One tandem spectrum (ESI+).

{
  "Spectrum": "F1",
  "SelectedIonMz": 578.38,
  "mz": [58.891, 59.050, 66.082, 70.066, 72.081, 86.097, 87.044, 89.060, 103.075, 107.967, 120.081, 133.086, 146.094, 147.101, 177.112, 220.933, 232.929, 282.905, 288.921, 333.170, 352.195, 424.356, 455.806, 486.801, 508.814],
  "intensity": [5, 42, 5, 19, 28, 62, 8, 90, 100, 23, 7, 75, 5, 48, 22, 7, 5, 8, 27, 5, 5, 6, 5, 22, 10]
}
Small ions: 120.081 C8H10N+, 103.075 C5H11O2+, 89.060 C4H9O2+, 87.044 C4H7O2+, 86.097 C5H12N+, 72.081 C4H10N+, 70.066 C4H8N+, 59.050 C3H7O+. Retention time: 10.2 min.

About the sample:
Organism or sample type: Nostoc punctiforme
Instrument: Q Exactive
Preparation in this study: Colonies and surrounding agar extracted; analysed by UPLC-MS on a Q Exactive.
Genotype: pks2 knockout
Extract: colony and surrounding agar
Strain: ATCC 29133 (PCC 73102)
Project: Nostoc punctiforme ATCC 29133
